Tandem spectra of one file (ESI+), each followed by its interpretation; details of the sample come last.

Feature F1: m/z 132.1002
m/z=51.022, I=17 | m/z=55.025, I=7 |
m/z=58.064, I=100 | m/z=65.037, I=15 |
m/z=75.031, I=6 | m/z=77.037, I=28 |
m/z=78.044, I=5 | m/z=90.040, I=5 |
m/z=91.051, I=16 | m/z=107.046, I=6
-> Composition C6H14NO2+; not identified further. This scan alone may not settle the call. Retention 54 s.
Assigned peaks: 65.037 = C5H5+ (loss of CH9NO2); 58.064 = C3H8N+ (loss of C3H6O2); 51.022 = C4H3+ (loss of C2H11NO2)

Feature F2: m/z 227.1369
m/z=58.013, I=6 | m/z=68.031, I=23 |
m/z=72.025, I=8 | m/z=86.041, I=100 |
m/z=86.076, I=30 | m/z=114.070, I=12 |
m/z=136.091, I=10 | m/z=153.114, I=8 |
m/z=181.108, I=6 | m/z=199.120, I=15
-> Composition C11H19N2O3+; not identified further. This scan alone may not settle the call. Some main peaks are unassigned, so the spectrum may be mixed. Retention 58 s.

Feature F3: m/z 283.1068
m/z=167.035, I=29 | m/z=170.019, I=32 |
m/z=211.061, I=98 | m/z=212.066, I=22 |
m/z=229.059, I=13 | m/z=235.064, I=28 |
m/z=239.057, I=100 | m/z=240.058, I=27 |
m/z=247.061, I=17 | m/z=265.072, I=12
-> Likely formula C16H14N2O3 ([M+H]+, ion C16H15N2O3+). Likely class: Harmala alkaloids. This scan alone may not settle the call. Retention 58 s.
Assigned peaks: 229.059 = C12H9N2O3+ (loss of C4H6)

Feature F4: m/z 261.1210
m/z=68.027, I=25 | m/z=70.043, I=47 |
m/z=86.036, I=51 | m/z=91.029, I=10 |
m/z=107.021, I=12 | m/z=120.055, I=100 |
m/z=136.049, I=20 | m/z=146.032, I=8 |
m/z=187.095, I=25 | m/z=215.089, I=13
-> Composition C14H17N2O3+; not identified further. This scan alone may not settle the call. Some main peaks are unassigned, so the spectrum may be mixed. Retention 59 s.

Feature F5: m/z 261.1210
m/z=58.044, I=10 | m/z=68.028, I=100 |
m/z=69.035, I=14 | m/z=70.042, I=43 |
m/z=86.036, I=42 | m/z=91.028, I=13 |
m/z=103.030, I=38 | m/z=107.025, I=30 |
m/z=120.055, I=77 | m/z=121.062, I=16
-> Best ion formula, uncertain: C14H17N2O3+. This scan alone may not settle the call. Some main peaks are unassigned, so the spectrum may be mixed. Retention 59 s.

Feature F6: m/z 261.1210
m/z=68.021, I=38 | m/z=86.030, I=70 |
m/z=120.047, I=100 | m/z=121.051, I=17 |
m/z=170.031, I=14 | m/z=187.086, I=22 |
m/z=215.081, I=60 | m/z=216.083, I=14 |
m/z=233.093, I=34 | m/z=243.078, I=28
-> Composition C14H17N2O3+; not identified further. Retention 61 s.

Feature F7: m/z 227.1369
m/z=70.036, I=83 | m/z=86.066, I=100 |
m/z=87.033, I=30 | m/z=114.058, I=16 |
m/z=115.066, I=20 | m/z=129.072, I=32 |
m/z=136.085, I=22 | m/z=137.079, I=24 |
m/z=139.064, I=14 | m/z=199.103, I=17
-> Best ion formula, uncertain: C11H19N2O3+. This scan alone may not settle the call. Retention 62 s.

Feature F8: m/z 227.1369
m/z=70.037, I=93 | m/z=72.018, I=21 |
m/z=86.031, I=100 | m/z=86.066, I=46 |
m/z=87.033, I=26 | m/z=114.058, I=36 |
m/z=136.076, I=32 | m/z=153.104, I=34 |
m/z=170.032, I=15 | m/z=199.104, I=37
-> Best ion formula, uncertain: C11H19N2O3+. This scan alone may not settle the call. Some main peaks are unassigned, so the spectrum may be mixed. Retention 62 s.

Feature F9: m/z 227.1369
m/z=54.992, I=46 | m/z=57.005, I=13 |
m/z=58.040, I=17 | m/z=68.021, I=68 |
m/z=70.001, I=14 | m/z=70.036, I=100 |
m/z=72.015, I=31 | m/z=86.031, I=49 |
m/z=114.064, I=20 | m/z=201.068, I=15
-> Best ion formula, uncertain: C11H19N2O3+. This scan alone may not settle the call. Some main peaks are unassigned, so the spectrum may be mixed. Retention 62 s.

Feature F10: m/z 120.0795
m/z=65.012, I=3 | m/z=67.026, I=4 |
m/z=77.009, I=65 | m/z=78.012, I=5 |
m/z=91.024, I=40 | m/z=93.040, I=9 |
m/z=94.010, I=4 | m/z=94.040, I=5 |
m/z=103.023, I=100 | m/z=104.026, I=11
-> Best ion formula, uncertain: C8H10N+. Some main peaks are unassigned, so the spectrum may be mixed. Retention 64 s.

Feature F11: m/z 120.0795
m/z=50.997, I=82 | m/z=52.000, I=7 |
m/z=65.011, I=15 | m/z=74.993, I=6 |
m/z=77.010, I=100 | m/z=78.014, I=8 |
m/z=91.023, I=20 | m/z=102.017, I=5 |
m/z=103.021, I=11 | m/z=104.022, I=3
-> Best ion formula, uncertain: C8H10N+. This scan alone may not settle the call. Some main peaks are unassigned, so the spectrum may be mixed. Retention 64 s.

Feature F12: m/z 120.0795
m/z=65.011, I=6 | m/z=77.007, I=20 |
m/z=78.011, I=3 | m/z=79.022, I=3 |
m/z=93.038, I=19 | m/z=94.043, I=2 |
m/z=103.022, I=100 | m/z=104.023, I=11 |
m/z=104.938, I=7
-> Best ion formula, uncertain: C8H10N+. This scan alone may not settle the call. Retention 65 s.

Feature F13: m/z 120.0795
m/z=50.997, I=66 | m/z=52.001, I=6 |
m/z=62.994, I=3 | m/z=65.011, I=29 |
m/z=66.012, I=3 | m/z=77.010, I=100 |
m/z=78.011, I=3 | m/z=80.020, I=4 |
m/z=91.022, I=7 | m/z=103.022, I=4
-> Best ion formula, uncertain: C8H10N+. This scan alone may not settle the call. Some main peaks are unassigned, so the spectrum may be mixed. Retention 65 s.

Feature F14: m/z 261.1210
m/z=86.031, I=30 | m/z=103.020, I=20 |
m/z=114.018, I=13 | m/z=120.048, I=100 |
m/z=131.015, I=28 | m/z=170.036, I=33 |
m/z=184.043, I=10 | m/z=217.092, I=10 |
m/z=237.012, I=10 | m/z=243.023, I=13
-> Composition C14H17N2O3+; not identified further. This scan alone may not settle the call. Retention 66 s.

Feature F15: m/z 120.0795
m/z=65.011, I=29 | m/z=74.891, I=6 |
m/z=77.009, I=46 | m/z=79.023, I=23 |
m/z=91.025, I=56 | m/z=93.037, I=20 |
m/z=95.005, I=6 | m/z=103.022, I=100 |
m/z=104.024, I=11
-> Best ion formula, uncertain: C8H10N+. Retention 66 s.

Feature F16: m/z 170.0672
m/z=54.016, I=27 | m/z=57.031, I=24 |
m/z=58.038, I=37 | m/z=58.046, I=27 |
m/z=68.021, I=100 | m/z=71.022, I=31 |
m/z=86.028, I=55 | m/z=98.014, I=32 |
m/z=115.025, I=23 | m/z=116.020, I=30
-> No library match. No formula scored well. Retention 66 s.

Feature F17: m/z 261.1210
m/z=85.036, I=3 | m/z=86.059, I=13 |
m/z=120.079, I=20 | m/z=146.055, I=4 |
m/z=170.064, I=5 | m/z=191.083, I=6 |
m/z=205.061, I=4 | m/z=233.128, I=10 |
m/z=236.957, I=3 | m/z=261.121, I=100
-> Likely formula C14H16N2O3 ([M+H]+, ion C14H17N2O3+). Retention 68 s.
Assigned peaks: 261.121 = precursor; 233.128 = C13H17N2O2+ (loss of CO); 205.061 = C10H9N2O3+ (loss of C4H8); 86.059 = C4H8NO+ (loss of C10H9NO2)

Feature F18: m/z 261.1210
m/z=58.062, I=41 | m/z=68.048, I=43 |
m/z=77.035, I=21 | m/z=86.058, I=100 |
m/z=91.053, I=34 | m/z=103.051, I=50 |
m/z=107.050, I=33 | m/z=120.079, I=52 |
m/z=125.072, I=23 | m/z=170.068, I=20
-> Likely formula C14H16N2O3 ([M+H]+, ion C14H17N2O3+). Retention 68 s.
Assigned peaks: 120.079 = C8H10N+ (loss of C6H7NO3); 107.050 = C7H7O+ (loss of C7H10N2O2); 103.051 = C3H7N2O2+ (loss of C11H10O); 91.053 = C7H7+ (loss of C7H10N2O3); 86.058 = C4H8NO+ (loss of C10H9NO2); 68.048 = C4H6N+ (loss of C10H11NO3)
Ranked candidates for C14H16N2O3 [M+H]+: O=C1NC(Cc2ccccc2)C(=O)N2CCC(O)C12 (0.08); 3S-hydroxylcyclo(S-Pro-S-Phe), O=C1NC(Cc2ccccc2)C(=O)N2C(O)CCC12 (0.06); other (0.86)

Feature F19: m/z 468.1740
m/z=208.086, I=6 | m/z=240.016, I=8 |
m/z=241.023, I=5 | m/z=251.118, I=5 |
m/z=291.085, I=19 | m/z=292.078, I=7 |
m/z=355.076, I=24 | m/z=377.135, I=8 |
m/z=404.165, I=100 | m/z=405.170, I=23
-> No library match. Formula candidates: C24H26N3O7+ 0.16. Retention 69 s.

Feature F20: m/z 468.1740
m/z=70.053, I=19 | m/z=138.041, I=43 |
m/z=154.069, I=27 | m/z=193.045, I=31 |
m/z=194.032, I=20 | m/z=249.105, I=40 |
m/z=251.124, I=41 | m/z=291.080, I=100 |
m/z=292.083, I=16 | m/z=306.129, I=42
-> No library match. Formula candidates: C24H26N3O7+ 0.13. Retention 69 s.

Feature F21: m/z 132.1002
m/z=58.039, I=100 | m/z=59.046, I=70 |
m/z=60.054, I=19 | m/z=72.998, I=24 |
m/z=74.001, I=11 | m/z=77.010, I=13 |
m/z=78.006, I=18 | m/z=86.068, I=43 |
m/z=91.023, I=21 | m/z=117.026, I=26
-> Composition C6H14NO2+; not identified further. Some main peaks are unassigned, so the spectrum may be mixed. Retention 72 s.

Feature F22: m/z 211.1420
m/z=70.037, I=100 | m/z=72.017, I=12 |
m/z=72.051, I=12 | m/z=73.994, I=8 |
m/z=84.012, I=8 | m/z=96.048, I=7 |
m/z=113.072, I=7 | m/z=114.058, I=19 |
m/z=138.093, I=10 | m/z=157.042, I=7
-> Best ion formula, uncertain: C11H19N2O2+. This scan alone may not settle the call. Some main peaks are unassigned, so the spectrum may be mixed. Retention 75 s.

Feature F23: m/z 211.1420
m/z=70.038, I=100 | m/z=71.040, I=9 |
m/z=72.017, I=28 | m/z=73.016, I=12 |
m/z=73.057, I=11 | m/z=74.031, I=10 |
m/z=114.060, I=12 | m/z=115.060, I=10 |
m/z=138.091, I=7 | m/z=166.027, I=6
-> Best ion formula, uncertain: C11H19N2O2+. This scan alone may not settle the call. Some main peaks are unassigned, so the spectrum may be mixed. Retention 75 s.

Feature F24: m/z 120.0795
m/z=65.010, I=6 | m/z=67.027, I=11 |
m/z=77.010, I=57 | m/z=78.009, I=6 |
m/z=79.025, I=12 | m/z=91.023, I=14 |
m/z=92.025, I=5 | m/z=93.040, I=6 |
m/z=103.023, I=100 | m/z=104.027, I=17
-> Best ion formula, uncertain: C8H10N+. Some main peaks are unassigned, so the spectrum may be mixed. Retention 75 s.

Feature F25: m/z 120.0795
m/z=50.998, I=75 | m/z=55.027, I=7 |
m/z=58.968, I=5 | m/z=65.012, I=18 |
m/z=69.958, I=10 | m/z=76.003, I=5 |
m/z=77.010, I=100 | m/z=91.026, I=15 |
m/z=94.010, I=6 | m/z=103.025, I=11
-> Best ion formula, uncertain: C8H10N+. This scan alone may not settle the call. Some main peaks are unassigned, so the spectrum may be mixed. Retention 75 s.

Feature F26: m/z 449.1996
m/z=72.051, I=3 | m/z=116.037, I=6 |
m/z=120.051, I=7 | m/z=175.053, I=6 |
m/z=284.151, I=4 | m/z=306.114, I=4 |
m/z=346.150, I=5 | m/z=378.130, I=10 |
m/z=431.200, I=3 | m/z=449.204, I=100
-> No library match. No formula scored well. Retention 75 s.

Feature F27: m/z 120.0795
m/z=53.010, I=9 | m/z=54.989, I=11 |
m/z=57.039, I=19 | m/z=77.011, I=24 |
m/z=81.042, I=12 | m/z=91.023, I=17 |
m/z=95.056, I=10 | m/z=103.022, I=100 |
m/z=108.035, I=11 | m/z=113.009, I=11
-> Best ion formula, uncertain: C8H10N+. This scan alone may not settle the call. Retention 78 s.

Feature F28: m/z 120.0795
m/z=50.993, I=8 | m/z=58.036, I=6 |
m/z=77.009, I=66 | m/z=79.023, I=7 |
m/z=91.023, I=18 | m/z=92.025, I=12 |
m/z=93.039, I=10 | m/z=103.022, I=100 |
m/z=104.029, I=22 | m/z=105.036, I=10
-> Best ion formula, uncertain: C8H10N+. Some main peaks are unassigned, so the spectrum may be mixed. Retention 78 s.

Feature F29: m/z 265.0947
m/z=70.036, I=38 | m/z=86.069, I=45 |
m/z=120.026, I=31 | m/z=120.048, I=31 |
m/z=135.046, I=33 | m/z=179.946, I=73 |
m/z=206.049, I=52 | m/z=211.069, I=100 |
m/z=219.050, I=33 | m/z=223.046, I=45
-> Best ion formula, uncertain: C16H13N2O2+. This scan alone may not settle the call. Retention 78 s.

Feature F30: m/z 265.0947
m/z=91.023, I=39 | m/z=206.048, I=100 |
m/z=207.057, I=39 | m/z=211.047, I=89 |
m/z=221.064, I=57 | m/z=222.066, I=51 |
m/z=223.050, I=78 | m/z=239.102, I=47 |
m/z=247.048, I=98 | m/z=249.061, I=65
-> Best ion formula, uncertain: C16H13N2O2+. This scan alone may not settle the call. Retention 78 s.

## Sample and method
Source: Antarctic bacteria
Acquired on: Agilent QTOF
Preparation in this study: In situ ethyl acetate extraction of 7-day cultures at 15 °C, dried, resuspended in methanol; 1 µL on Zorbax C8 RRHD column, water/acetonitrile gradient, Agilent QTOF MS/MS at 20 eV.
Treatment: untreated control
Medium: YEME
Data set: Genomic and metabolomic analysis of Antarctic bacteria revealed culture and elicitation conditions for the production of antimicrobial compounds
